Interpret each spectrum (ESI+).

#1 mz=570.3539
pic 76.0570 intensité 7.4
pic 86.0803 intensité 7.3
pic 104.0929 intensité 27.0
pic 105.0959 intensité 11.4
pic 106.1026 intensité 8.5
pic 109.0887 intensité 6.8
pic 124.9871 intensité 8.5
pic 147.1095 intensité 7.7
pic 182.0815 intensité 6.7 C9H12NO3+
pic 184.0654 intensité 100.0
pic 185.0654 intensité 7.3
pic 186.0760 intensité 5.8 C8H12NO4+
pic 209.1469 intensité 7.7
pic 233.0159 intensité 5.3
pic 258.1038 intensité 5.7
pic 301.1784 intensité 5.6
pic 312.7446 intensité 7.4
pic 371.1512 intensité 6.8
pic 374.7637 intensité 5.9
pic 383.1145 intensité 5.6
pic 387.2853 intensité 6.7
pic 443.8488 intensité 5.7
pic 468.8161 intensité 7.8
pic 479.0900 intensité 6.4
pic 481.2506 intensité 5.3
pic 552.3395 intensité 9.0
pic 553.3655 intensité 7.3
pic 570.3538 intensité 7.9 C30H53NO7P+ (precursor)
Tentative composition C30H53NO7P+. Observed at 6.3 min.

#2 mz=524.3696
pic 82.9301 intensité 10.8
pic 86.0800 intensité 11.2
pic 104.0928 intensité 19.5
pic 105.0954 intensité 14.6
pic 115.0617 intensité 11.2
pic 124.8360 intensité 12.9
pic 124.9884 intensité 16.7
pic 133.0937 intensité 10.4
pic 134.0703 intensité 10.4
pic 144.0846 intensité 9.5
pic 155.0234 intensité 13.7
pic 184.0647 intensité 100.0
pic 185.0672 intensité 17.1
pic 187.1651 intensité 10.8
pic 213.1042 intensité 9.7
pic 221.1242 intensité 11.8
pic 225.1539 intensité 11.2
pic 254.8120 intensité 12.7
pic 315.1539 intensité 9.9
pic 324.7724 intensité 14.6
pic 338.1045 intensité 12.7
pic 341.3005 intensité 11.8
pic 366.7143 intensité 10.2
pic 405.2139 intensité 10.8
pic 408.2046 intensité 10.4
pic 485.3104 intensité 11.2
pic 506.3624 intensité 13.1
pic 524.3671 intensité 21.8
Tentative composition C26H55NO7P+. This ion alone may not settle the call. Observed at 7.0 min.

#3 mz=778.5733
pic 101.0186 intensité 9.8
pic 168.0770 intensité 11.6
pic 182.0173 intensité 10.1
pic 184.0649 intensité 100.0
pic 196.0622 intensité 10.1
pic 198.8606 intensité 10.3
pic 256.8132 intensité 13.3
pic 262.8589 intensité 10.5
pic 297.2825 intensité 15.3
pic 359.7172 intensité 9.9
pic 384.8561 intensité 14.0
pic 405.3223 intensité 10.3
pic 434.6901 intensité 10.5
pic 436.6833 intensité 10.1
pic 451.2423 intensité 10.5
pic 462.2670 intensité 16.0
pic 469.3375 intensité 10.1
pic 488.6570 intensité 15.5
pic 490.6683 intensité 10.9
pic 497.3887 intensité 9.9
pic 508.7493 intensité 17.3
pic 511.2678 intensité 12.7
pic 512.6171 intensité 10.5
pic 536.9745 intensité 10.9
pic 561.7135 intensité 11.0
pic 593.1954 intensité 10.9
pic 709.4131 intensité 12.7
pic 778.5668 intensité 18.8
Tentatively the lipid PE 40:4 (C45H82NO8P, [M+H-H2O]+). Some main peaks are unassigned, so the spectrum may be mixed. Observed at 8.6 min.

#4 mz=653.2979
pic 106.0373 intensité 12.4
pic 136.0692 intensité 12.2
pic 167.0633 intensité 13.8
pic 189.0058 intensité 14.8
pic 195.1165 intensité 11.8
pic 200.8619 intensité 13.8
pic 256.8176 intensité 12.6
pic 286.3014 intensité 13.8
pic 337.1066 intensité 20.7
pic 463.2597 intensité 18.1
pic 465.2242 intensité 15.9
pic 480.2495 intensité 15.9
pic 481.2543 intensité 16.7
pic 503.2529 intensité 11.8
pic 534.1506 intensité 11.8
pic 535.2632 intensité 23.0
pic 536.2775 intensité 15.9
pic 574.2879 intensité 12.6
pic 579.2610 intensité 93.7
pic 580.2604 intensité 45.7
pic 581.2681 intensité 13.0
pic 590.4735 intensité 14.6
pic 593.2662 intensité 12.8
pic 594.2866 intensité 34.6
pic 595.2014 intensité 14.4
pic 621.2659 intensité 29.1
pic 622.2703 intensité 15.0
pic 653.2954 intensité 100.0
Tentative composition C37H41N4O7+. A better scan would help confirm this. Observed at 9.0 min.

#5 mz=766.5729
pic 86.0867 intensité 8.0
pic 151.1423 intensité 7.3
pic 154.9989 intensité 7.4
pic 155.0732 intensité 8.0
pic 184.0651 intensité 100.0
pic 184.0956 intensité 8.8
pic 198.8497 intensité 9.4
pic 207.0653 intensité 7.8 C11H11O4+
pic 256.8196 intensité 10.7
pic 321.3106 intensité 21.5
pic 321.3857 intensité 8.3
pic 322.3266 intensité 7.3
pic 363.0810 intensité 8.5
pic 371.7726 intensité 7.8
pic 374.7349 intensité 8.3
pic 480.3406 intensité 7.8
pic 486.6641 intensité 8.3
pic 488.6524 intensité 8.1
pic 490.6540 intensité 8.9
pic 490.6837 intensité 8.9
pic 492.6543 intensité 12.7
pic 503.4103 intensité 9.4 C32H55O4+
pic 549.6572 intensité 7.9
pic 604.5800 intensité 10.4
pic 606.5413 intensité 7.9
pic 662.5262 intensité 7.4 C40H73NO4P+ loss of C4H8O3
pic 764.7773 intensité 7.6
pic 766.5693 intensité 13.7 C44H81NO7P+ (precursor)
Tentative composition C44H81NO7P+. Class: Glycerophospholipids. Observed at 9.2 min.

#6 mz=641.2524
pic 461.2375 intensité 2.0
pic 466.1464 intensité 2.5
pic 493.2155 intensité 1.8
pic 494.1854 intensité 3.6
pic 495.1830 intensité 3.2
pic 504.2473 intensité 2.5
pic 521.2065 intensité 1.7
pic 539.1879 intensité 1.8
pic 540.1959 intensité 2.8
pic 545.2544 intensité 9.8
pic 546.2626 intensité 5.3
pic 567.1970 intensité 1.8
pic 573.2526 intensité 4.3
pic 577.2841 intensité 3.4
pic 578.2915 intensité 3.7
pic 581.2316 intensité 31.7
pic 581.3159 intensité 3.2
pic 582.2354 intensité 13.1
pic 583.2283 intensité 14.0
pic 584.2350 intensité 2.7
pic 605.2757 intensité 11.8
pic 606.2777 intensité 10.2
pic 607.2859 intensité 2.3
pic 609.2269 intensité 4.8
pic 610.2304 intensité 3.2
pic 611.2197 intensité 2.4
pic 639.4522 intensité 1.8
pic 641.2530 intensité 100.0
Mass differences fit CH4O to 609.2269, HCl to 605.2757, C2H4O2 to 581.2316. Observed at 9.6 min.

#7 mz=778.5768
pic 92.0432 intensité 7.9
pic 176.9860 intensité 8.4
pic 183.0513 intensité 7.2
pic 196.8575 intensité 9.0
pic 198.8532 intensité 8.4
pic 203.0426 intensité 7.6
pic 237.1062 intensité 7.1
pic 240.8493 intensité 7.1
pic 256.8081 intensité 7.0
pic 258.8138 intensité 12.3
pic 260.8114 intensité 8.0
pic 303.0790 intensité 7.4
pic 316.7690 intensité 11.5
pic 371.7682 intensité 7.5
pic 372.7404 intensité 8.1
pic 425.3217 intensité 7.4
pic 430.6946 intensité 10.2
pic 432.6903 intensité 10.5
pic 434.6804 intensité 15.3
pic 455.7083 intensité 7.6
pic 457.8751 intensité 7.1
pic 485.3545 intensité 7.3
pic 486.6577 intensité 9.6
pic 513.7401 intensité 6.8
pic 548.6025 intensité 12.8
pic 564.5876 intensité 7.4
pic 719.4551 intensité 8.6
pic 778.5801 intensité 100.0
Tentative composition C43H81NNaO9+. This ion alone may not settle the call. Observed at 10.3 min.

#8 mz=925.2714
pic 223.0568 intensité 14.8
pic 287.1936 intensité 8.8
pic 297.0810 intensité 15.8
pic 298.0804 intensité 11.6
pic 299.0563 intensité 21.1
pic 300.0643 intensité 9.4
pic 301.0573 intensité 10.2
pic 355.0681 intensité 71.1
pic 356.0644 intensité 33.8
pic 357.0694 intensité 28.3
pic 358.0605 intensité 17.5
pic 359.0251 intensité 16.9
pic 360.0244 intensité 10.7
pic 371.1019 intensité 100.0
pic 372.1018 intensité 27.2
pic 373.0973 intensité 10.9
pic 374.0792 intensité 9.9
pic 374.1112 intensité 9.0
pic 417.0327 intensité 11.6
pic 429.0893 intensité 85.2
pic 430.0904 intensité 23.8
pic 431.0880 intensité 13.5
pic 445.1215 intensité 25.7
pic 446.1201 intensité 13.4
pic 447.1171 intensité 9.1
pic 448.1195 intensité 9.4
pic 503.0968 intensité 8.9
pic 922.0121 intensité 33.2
Reads as siloxane background ion. Observed at 10.9 min.

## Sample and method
Organism listed for the study: Porites
Acquired on: maXis
Method: maXis QTOF
Project: Coral Interface Metabolomics
Keywords: Coral
MassIVE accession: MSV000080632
